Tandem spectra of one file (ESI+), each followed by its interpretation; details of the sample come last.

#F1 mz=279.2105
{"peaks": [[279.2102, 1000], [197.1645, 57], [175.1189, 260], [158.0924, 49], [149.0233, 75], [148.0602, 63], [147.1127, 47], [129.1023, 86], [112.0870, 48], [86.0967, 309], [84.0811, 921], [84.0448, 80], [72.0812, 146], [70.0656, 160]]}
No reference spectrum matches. Formula: undetermined. Fragments with one fitting formula: 147.1127 C6H15N2O2+, 86.0967 C5H12N+, 72.0812 C4H10N+, 70.0656 C4H8N+. Often a marker: 86.0967 (leucine or isoleucine immonium), 70.0656 (proline immonium); isomers are possible. RT 78 s.

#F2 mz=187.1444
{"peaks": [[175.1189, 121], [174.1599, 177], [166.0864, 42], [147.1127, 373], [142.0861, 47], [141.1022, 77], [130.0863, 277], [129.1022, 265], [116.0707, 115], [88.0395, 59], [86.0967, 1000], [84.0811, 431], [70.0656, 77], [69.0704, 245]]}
Ion C9H19N2O2+, likely [M+H]+ of C9H18N2O2; structure open. (p = 0.76). RT 78 s.
Fragment ions: 147.1127 = C6H15N2O2+ | 142.0861 = C7H12NO2+ | 141.1022 = C7H13N2O+ | 130.0863 = C6H12NO2+ | 129.1022 = C6H13N2O+ | 116.0707 = C5H10NO2+ | 88.0395 = C3H6NO2+ | 86.0967 = C5H12N+ | 84.0811 = C5H10N+ | 70.0656 = C4H8N+ | 69.0704 = C5H9+

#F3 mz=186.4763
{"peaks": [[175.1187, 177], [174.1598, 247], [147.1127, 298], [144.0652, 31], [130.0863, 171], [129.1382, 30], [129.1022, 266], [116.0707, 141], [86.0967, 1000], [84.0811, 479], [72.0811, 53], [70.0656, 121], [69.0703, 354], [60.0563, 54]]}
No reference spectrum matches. Formula: undetermined. RT 78 s.

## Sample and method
Organism or sample type: Pavona decussata
Acquired on: ThermoTM Q-ExactiveTM mass spectrometer
Preparation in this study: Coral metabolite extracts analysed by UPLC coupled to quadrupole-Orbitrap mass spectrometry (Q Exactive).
Material: coral
Project: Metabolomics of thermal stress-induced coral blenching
